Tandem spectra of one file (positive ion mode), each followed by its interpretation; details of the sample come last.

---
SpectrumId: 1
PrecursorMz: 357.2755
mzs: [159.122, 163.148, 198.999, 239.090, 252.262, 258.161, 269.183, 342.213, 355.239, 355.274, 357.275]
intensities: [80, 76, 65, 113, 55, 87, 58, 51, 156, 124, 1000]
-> Composition C22H38NaO2+; not identified further. This ion alone may not settle the call. It comes off at 714 s.

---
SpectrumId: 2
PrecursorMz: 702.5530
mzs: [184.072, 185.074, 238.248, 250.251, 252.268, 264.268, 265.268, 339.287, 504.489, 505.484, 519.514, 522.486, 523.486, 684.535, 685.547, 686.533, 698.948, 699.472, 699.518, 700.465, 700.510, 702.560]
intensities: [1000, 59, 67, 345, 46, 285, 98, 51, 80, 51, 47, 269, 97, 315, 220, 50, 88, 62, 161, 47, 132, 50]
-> Tentatively the lipid SM 33:3;O2 (C38H73N2O6P, [M+NH4]+). It comes off at 715 s.
Fragment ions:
- 184.072 = C5H15NO4P+
- 250.251 = C17H32N+
- 252.268 = C17H34N+
- 264.268 = C18H34N+
- 339.287 = C21H39O3+
- 519.514 = C35H67O2+
- 523.486 = C37H63O+
- 684.535 = C38H75N3O5P+

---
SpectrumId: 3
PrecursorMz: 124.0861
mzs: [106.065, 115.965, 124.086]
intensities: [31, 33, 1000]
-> Best ion formula, uncertain: C6H10N3+. This scan alone may not settle the call. It comes off at 715 s.

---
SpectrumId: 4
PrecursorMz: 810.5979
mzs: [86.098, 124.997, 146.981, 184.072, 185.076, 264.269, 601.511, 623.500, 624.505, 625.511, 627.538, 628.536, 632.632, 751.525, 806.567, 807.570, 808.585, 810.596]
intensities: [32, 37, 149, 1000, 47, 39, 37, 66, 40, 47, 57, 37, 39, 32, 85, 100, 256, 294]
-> C46H85NO8P+; most likely C46H84NO8P as [M+H]+. No structure assigned. Likely class: Glycerophospholipids. It comes off at 717 s.
Fragment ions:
- 184.072 = C5H15NO4P+
- 623.500 = C34H72O7P+
- 810.596 = C46H85NO8P+ precursor

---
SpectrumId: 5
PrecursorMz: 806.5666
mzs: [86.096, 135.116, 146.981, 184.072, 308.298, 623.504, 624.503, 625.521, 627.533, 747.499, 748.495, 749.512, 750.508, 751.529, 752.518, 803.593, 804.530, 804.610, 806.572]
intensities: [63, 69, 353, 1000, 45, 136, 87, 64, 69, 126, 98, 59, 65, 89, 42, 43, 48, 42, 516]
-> Low-mass fragments fit 135.116 C10H15+, 86.096 C5H12N+. It comes off at 718 s.

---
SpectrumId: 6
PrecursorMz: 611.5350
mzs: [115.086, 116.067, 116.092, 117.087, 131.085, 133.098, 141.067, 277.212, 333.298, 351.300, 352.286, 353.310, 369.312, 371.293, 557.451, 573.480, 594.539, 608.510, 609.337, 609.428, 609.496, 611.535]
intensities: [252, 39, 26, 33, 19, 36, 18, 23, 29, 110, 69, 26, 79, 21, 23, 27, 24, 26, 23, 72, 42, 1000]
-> Likely NAOrn 15:0/16:0, CCCCCCCCCCCCCCC(=O)OC(CCCCCCCC)CCCCCCC(=O)NC(CCCN)C(=O)O or a close isomer (C36H70N2O5, [M+H]+). It comes off at 718 s.

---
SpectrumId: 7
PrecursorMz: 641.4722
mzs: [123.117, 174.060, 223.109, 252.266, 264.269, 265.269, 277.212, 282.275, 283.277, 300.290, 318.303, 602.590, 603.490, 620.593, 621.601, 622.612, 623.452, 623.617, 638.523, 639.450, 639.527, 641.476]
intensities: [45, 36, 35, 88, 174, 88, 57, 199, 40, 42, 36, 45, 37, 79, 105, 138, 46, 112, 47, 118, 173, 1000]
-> Best ion formula, uncertain: C40H65O6+. This scan alone may not settle the call. It comes off at 722 s.

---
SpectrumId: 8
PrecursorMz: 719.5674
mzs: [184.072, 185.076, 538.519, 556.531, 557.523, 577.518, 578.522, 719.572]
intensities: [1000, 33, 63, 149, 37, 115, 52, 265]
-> C39H80N2O7P+; most likely C39H79N2O7P as [M+H]+. No structure assigned. It comes off at 723 s.
Fragment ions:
- 184.072 = C5H15NO4P+
- 538.519 = C34H68NO3+
- 719.572 = C39H80N2O7P+ precursor

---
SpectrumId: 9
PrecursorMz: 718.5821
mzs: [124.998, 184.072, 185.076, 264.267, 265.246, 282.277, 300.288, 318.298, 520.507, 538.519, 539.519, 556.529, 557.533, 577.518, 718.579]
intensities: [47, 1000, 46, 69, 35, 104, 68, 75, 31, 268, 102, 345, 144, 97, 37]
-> Formula candidates: C39H81N3O6P+ (95% of fragment height). Mass differences fit C6H10O5 to 556.529, C6H12O6 to 538.519. It comes off at 725 s.

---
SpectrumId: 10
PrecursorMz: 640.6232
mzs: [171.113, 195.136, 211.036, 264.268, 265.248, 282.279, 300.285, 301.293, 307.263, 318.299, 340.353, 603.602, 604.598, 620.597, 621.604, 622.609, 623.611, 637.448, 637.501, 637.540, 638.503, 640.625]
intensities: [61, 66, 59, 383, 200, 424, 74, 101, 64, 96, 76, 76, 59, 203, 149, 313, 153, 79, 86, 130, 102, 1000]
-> Composition C40H82NO4+; not identified further. It comes off at 729 s.

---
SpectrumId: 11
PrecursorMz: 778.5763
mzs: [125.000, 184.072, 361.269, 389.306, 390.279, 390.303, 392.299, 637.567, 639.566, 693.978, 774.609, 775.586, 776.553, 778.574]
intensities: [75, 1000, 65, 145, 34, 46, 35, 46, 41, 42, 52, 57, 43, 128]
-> Best ion formula, uncertain: C45H81NO7P+. Likely class: Glycerophospholipids. It comes off at 730 s.
Fragment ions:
- 125.000 = C2H6O4P+
- 184.072 = C5H15NO4P+
- 361.269 = C23H37O3+
- 637.567 = C40H78O3P+
- 639.566 = C43H75O3+
- 778.574 = C45H81NO7P+ precursor

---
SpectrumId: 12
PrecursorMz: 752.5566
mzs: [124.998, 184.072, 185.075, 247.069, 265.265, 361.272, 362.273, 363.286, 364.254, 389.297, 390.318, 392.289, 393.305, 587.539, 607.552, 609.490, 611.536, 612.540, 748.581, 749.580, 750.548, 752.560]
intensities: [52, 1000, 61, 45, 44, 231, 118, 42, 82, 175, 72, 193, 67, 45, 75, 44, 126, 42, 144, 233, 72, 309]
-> Best ion formula, uncertain: C43H79NO7P+. Likely class: Glycerophospholipids. It comes off at 731 s.
Fragment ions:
- 184.072 = C5H15NO4P+
- 361.272 = C23H37O3+
- 363.286 = C23H39O3+
- 392.289 = C20H43NO4P+
- 587.539 = C39H71O3+
- 611.536 = C41H71O3+
- 752.560 = C43H79NO7P+ precursor

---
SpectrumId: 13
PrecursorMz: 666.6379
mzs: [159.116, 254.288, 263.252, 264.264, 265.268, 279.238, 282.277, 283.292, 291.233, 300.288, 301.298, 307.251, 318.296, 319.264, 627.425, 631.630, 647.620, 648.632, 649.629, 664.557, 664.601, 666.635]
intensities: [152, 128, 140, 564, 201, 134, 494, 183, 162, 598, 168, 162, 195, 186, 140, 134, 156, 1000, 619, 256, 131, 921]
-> Best ion formula, uncertain: C42H84NO4+. This scan alone may not settle the call. It comes off at 731 s.

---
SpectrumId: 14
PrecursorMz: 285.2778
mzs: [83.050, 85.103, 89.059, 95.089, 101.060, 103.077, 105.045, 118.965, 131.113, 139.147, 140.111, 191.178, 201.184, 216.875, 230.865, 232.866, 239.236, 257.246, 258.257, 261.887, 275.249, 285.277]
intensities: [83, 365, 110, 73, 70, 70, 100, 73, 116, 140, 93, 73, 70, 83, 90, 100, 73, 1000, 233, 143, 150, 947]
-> [M+H]+ of C18H36O2; a weak lead is ethyl hexadecanoate, CCCCCCCCCCCCCCCC(=O)OCC or something close to it. Likely class: Fatty Acyls. It comes off at 732 s.
Possible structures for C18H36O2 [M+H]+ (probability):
- ethyl hexadecanoate, CCCCCCCCCCCCCCCC(=O)OCC, p=58%
- stearic acid, CCCCCCCCCCCCCCCCCC(=O)O, p=4%
- something else, p=38%
Fragment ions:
- 83.050 = C5H7O+
- 101.060 = C5H9O2+
- 139.147 = C10H19+
- 201.184 = C12H25O2+
- 239.236 = C16H31O+
- 257.246 = C16H33O2+
- 285.277 = C18H37O2+ precursor

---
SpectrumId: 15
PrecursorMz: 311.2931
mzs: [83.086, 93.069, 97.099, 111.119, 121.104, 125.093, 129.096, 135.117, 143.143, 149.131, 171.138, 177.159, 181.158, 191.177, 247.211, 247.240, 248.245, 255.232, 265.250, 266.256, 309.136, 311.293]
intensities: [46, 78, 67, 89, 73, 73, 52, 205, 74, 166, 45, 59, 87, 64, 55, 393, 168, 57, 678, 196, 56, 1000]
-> C20H39O2+; most likely C20H38O2 as [M+H]+. No structure assigned. It comes off at 736 s.
Fragment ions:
- 83.086 = C6H11+
- 93.069 = C7H9+
- 135.117 = C10H15+
- 143.143 = C9H19O+
- 149.131 = C11H17+
- 171.138 = C10H19O2+
- 181.158 = C12H21O+
- 247.240 = C18H31+
- 255.232 = C16H31O2+
- 265.250 = C18H33O+
- 311.293 = C20H39O2+ precursor

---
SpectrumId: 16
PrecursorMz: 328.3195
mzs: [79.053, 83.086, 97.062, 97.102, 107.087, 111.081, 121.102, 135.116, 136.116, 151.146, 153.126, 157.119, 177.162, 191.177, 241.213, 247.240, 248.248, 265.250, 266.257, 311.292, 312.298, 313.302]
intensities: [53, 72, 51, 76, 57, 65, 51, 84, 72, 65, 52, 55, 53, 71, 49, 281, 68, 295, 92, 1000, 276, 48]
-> Tentatively the lipid FA 18:1 ethyl ester (C20H38O2, [M+NH4]+). It comes off at 737 s.
Fragment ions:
- 79.053 = C6H7+
- 83.086 = C6H11+
- 111.081 = C7H11O+
- 135.116 = C10H15+
- 153.126 = C10H17O+
- 177.162 = C13H21+
- 247.240 = C18H31+
- 265.250 = C18H33O+
- 311.292 = C20H39O2+

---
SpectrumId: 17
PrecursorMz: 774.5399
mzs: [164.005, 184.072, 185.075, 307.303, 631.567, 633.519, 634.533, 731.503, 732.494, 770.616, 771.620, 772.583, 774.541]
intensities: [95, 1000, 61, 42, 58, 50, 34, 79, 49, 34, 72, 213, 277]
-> Best ion formula, uncertain: C45H77NO7P+. It comes off at 744 s.
Fragment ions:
- 184.072 = C5H15NO4P+
- 732.494 = C42H71NO7P+
- 774.541 = C45H77NO7P+ precursor

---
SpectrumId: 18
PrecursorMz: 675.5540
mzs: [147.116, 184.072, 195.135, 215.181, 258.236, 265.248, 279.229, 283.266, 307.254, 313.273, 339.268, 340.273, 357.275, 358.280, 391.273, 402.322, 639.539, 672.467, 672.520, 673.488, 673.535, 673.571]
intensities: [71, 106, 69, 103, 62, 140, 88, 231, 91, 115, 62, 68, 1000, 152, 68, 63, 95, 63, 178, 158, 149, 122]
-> Best ion formula, uncertain: C42H75O6+. It comes off at 749 s.

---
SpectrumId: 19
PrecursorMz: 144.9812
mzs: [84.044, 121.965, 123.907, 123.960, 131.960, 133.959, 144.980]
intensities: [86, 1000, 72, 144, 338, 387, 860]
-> Likely inorganic or metal-containing ion. It comes off at 751 s.

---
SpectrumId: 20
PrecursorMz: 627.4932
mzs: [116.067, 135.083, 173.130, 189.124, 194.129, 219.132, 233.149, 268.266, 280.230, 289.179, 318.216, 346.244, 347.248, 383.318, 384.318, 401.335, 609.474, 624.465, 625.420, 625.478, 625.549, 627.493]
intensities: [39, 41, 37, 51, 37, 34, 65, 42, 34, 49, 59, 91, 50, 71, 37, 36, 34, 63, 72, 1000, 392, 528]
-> Best ion formula, uncertain: C38H68NaO5+. This ion alone may not settle the call. It comes off at 752 s.

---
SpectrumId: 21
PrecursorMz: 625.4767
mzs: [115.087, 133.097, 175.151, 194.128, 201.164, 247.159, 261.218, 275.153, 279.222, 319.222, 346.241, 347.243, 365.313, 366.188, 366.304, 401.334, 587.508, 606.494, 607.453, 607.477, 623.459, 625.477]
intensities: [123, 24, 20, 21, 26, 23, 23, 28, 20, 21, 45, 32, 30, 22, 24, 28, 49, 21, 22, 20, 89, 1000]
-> Best ion formula, uncertain: C38H66NaO5+. This ion alone may not settle the call. It comes off at 753 s.

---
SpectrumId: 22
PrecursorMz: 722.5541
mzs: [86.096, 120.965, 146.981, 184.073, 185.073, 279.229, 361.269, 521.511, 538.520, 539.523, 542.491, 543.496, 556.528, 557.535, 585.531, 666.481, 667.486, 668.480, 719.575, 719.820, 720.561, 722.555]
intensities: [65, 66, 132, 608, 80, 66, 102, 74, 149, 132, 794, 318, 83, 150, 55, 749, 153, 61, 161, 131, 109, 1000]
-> Mass differences fit C6H12O6 to 542.491. Low-mass fragments fit 86.096 C5H12N+. It comes off at 755 s.

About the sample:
Organism: Mus musculus
Instrument: maXis
Study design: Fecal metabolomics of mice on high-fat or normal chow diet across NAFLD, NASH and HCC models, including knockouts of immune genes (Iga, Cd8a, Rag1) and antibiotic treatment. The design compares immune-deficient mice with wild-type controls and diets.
Treatment: high-fat diet
Genotype: wild type
Time: 6 months
Method: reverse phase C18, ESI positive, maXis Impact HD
Strain: C57Bl/6
Health: NASH, obesity
Extract: ethanol-water (9:1)
Antibiotics: none
Material: feces
Data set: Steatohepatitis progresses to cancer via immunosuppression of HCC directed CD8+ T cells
